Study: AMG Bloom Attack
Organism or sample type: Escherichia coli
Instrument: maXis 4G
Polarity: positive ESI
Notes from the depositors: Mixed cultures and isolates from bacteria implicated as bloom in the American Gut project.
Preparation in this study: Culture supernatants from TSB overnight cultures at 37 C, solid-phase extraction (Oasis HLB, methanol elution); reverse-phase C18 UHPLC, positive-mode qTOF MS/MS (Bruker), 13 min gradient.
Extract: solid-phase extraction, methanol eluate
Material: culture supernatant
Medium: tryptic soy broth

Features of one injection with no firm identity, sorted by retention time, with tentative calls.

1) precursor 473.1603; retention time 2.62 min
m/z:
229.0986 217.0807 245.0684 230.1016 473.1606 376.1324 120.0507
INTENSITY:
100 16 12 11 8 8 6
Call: No formula scored well. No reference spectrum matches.

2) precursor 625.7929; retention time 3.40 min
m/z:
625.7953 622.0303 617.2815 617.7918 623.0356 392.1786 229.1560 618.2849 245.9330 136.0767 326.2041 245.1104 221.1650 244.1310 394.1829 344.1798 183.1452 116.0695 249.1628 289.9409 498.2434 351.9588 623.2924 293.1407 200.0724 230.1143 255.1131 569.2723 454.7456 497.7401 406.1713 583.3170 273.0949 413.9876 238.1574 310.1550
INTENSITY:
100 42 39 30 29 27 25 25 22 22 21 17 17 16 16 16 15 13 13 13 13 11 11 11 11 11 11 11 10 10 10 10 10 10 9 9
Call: Low-mass fragments fit 116.0695 C5H10NO2+. No formula scored well. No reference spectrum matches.

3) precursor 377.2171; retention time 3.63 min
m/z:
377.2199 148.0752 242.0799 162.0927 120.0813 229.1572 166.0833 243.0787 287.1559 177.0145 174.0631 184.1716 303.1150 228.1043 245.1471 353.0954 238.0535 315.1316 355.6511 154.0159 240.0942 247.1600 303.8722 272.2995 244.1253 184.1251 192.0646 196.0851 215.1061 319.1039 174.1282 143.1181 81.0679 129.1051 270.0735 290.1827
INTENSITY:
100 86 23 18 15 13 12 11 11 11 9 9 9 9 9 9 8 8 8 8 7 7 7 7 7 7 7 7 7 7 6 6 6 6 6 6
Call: Low-mass fragments fit 143.1181 C7H15N2O+, 120.0813 C8H10N+. Commonly read as 120.0813 (phenylalanine immonium), though other structures fit. No formula scored well. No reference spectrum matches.

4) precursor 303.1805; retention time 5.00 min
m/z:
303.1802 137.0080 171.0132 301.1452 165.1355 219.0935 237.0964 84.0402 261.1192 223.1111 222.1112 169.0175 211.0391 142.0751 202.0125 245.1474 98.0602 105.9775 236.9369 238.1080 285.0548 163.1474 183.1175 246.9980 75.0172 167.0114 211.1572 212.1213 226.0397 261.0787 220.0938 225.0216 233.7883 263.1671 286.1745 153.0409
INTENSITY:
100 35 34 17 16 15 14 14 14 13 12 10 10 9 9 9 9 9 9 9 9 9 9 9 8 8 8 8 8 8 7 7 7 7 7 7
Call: Low-mass fragments fit 163.1474 C12H19+, 98.0602 C5H8NO+. No formula scored well. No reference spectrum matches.

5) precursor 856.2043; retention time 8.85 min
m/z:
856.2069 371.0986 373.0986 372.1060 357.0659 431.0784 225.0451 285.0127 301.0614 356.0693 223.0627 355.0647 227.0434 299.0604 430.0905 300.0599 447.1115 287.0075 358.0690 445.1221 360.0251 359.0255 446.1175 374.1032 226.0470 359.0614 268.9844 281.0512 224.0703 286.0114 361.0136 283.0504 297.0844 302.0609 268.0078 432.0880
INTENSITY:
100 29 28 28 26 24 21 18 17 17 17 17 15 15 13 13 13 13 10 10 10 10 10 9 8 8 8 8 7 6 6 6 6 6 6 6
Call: No formula scored well. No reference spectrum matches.

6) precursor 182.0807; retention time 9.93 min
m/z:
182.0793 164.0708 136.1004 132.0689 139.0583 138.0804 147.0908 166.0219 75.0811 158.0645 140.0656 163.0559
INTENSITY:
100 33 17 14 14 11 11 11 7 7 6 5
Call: Ion C9H12NO3+, likely [M+H]+ of C9H11NO3; structure open.

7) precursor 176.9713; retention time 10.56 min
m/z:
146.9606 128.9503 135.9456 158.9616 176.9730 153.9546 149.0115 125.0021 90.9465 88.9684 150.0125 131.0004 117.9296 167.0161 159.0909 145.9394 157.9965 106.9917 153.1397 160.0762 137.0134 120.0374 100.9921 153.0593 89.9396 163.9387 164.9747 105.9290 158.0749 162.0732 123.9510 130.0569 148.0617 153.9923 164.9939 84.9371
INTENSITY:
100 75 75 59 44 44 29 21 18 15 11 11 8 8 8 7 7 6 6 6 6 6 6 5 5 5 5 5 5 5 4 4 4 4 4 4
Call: Precursor loses CH2O to 146.9606. No formula scored well. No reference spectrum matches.

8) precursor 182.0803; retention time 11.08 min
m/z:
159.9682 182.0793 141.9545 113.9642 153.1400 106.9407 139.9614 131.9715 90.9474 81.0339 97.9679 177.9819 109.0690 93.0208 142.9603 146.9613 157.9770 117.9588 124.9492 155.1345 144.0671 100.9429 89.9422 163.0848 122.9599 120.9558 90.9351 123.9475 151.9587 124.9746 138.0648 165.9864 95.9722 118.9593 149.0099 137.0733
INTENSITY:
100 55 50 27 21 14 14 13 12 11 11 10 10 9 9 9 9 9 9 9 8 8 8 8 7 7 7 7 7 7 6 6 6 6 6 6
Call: Ion formula probably C9H12NO3+. A better scan would help confirm this. Much of the strong signal is not assigned to this ion.

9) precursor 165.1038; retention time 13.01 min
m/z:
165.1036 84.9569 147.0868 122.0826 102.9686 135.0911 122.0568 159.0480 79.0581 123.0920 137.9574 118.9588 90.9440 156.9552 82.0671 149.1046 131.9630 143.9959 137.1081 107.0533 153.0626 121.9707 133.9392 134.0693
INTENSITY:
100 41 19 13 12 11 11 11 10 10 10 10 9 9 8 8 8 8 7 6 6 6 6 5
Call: Precursor loses CO to 137.1081, C2H2O to 123.0920. Low-mass fragments fit 123.0920 C7H11N2+. No formula scored well. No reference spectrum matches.

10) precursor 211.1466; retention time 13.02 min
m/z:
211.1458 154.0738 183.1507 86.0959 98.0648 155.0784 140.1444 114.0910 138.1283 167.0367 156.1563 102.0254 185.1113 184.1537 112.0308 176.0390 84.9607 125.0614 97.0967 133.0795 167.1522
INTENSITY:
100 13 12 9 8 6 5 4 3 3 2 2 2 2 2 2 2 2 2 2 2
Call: Precursor loses CO to 183.1507. No formula scored well. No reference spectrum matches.
